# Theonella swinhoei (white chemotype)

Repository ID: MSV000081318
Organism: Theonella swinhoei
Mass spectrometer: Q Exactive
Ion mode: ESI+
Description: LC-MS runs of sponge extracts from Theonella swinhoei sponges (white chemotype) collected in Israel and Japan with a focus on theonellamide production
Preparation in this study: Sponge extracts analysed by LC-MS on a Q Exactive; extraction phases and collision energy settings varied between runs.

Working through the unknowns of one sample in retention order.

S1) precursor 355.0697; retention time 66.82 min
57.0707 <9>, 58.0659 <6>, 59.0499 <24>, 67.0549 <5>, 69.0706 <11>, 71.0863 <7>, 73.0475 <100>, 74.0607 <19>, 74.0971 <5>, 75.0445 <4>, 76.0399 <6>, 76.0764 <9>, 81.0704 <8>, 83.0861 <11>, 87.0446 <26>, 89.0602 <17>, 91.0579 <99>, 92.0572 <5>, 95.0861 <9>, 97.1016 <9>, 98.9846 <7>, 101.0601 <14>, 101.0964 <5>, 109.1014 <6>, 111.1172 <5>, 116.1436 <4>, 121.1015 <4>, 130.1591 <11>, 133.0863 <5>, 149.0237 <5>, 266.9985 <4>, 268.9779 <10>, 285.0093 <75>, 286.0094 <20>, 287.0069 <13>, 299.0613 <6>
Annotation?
Reads as siloxane background ion. (p = 0.95)

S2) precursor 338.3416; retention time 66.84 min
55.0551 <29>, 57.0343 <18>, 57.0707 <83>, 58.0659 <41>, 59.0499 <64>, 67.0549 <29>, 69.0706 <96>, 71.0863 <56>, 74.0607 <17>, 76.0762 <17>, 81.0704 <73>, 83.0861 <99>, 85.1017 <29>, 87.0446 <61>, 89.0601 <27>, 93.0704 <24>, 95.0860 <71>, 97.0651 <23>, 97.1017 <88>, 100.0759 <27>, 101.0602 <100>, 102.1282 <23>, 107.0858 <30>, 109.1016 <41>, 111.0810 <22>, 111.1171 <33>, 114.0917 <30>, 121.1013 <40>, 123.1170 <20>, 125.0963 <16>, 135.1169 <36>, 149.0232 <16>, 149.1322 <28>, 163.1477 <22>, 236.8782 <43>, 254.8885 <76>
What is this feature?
By mass alone: 101.0602 C5H9O2+, 97.1017 C7H13+, 95.0860 C7H11+, 83.0861 C6H11+, 81.0704 C6H9+, 69.0706 C5H9+, 59.0499 C3H7O+, 57.0707 C4H9+.

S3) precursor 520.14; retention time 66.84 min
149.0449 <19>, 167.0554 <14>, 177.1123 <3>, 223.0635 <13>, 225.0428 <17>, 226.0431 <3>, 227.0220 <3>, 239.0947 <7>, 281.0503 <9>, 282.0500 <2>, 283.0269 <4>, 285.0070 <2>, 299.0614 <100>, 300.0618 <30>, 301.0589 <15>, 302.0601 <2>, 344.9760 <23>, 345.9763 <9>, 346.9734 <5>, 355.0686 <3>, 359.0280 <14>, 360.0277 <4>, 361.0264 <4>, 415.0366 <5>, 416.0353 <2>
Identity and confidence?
Reads as siloxane background ion. (p = 0.95)

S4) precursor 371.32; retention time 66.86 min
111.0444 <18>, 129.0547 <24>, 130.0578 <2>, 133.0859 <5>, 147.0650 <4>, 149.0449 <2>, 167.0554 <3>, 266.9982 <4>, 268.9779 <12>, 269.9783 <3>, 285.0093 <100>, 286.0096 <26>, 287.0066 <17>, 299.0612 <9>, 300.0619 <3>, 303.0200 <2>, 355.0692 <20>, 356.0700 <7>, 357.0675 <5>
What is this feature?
Reads as siloxane background ion. A better scan would help confirm this. (p = 0.93)

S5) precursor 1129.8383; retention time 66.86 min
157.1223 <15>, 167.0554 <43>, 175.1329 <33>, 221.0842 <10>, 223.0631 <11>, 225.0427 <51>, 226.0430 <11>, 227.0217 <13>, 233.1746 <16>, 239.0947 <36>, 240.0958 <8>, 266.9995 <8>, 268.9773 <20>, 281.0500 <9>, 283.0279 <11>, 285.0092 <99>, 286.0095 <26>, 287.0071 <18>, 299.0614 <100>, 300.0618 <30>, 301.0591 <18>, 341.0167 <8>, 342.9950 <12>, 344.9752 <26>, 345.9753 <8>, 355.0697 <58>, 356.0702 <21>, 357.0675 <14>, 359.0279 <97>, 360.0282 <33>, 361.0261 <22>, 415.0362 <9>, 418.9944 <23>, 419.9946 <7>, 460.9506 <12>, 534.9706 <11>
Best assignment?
Reads as siloxane background ion. (p = 0.95)

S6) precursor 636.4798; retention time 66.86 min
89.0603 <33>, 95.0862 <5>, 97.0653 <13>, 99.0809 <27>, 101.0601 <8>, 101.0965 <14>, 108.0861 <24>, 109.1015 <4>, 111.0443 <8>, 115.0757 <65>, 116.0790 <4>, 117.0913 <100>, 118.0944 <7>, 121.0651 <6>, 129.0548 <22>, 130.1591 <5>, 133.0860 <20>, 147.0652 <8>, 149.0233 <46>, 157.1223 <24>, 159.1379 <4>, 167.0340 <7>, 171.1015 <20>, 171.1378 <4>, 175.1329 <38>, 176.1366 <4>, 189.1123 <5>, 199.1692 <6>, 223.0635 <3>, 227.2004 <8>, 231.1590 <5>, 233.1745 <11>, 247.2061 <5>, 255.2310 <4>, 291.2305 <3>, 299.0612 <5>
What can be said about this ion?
By mass alone: 129.0548 C6H9O3+, 117.0913 C6H13O2+, 115.0757 C6H11O2+, 111.0443 C6H7O2+, 101.0965 C6H13O+, 99.0809 C6H11O+, 97.0653 C6H9O+, 89.0603 C4H9O2+. Often a marker: 89.0603 (polyethylene glycol unit); isomers are possible.

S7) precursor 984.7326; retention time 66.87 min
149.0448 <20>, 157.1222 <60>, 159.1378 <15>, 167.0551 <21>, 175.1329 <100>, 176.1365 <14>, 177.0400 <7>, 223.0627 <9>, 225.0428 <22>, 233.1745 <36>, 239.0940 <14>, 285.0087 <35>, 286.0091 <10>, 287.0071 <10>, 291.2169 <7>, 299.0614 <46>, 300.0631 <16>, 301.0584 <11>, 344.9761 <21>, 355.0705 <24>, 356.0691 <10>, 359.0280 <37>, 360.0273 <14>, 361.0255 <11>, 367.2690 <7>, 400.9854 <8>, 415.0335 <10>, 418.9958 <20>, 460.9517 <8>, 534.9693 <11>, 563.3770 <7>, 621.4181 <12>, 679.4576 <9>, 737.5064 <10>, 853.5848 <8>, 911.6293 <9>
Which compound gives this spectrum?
Reads as siloxane background ion. (p = 0.95)

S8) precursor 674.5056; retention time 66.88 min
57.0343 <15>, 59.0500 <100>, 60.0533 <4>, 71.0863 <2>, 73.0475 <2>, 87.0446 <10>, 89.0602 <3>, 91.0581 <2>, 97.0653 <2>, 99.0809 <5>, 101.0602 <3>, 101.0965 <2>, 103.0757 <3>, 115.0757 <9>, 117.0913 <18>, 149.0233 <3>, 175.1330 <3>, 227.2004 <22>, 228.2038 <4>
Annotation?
By mass alone: 117.0913 C6H13O2+, 115.0757 C6H11O2+, 87.0446 C4H7O2+, 59.0500 C3H7O+, 57.0343 C3H5O+.

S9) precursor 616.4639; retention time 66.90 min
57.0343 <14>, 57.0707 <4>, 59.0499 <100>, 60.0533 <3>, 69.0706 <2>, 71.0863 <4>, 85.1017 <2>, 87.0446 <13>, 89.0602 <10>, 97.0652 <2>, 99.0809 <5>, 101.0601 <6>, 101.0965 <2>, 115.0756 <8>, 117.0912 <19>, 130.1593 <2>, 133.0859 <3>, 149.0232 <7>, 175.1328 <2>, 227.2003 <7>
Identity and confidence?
By mass alone: 117.0912 C6H13O2+, 115.0756 C6H11O2+, 101.0601 C5H9O2+, 89.0602 C4H9O2+, 87.0446 C4H7O2+, 59.0499 C3H7O+, 57.0343 C3H5O+.

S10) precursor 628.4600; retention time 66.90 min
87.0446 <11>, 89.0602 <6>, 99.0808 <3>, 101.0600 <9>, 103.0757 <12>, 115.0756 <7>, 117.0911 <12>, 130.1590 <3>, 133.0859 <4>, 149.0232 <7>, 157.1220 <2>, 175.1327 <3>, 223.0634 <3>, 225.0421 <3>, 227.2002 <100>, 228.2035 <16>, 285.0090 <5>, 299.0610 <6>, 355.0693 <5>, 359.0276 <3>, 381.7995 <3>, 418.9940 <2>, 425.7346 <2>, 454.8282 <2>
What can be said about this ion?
By mass alone: 117.0911 C6H13O2+, 115.0756 C6H11O2+, 103.0757 C5H11O2+, 101.0600 C5H9O2+, 89.0602 C4H9O2+, 87.0446 C4H7O2+.

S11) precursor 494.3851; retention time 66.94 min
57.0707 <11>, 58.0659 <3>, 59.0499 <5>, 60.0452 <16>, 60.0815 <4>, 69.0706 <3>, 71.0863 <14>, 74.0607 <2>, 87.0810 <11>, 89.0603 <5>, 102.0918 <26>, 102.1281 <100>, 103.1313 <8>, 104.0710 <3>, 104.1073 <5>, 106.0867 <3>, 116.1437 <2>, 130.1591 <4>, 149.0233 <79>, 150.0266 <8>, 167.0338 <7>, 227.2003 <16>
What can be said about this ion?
By mass alone: 102.1281 C6H16N+, 102.0918 C5H12NO+, 89.0603 C4H9O2+, 87.0810 C5H11O+, 71.0863 C5H11+, 60.0452 C2H6NO+, 57.0707 C4H9+.

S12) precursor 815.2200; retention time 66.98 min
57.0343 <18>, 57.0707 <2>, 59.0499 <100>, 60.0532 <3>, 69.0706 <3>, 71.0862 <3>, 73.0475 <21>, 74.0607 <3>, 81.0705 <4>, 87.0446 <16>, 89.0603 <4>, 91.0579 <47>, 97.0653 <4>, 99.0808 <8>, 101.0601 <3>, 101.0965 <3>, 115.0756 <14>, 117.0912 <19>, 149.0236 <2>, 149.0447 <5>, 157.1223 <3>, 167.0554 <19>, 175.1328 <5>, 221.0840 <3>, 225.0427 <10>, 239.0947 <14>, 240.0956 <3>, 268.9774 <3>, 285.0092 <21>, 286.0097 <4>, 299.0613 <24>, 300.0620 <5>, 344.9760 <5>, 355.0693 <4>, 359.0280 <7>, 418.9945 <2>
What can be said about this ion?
By mass alone: 117.0912 C6H13O2+, 115.0756 C6H11O2+, 99.0808 C6H11O+, 87.0446 C4H7O2+, 59.0499 C3H7O+, 57.0343 C3H5O+.

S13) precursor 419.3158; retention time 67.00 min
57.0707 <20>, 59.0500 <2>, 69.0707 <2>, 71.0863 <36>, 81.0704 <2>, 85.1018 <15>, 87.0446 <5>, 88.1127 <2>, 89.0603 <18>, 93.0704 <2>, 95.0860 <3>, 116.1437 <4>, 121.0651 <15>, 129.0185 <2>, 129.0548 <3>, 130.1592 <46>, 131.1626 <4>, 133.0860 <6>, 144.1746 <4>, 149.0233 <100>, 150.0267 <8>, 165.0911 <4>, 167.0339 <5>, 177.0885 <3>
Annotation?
By mass alone: 130.1592 C8H20N+, 121.0651 C8H9O+, 89.0603 C4H9O2+, 85.1018 C6H13+, 71.0863 C5H11+, 57.0707 C4H9+. Often a marker: 89.0603 (polyethylene glycol unit); isomers are possible.

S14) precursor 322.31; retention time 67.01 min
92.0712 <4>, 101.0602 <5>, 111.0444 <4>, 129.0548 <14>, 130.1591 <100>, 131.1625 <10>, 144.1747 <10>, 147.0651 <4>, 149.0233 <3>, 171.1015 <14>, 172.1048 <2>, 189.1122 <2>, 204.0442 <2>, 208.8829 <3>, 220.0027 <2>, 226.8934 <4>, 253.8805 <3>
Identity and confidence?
By mass alone: 144.1747 C9H22N+, 130.1591 C8H20N+.

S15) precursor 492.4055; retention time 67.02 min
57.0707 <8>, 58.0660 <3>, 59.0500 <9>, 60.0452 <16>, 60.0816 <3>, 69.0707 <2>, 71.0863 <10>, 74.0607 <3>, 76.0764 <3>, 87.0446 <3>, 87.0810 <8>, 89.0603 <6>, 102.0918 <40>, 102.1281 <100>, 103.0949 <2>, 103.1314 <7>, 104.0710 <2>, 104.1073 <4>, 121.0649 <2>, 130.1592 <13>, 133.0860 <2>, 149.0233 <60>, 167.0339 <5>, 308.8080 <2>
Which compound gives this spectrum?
By mass alone: 130.1592 C8H20N+, 102.1281 C6H16N+, 102.0918 C5H12NO+, 87.0810 C5H11O+, 71.0863 C5H11+, 60.0452 C2H6NO+, 59.0500 C3H7O+, 57.0707 C4H9+.

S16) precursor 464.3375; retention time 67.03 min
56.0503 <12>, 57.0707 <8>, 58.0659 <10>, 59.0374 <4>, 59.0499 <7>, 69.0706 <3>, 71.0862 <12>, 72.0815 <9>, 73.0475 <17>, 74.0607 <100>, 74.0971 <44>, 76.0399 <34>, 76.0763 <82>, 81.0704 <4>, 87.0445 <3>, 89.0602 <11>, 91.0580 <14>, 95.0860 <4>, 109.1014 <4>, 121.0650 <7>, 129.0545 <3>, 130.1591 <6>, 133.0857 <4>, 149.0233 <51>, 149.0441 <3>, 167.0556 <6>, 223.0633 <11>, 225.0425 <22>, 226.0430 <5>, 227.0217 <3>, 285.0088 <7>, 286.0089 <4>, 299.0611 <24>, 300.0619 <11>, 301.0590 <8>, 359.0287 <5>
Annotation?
By mass alone: 89.0602 C4H9O2+, 76.0763 C3H10NO+, 76.0399 C2H6NO2+, 74.0971 C4H12N+, 74.0607 C3H8NO+, 71.0862 C5H11+, 58.0659 C3H8N+, 56.0503 C3H6N+.
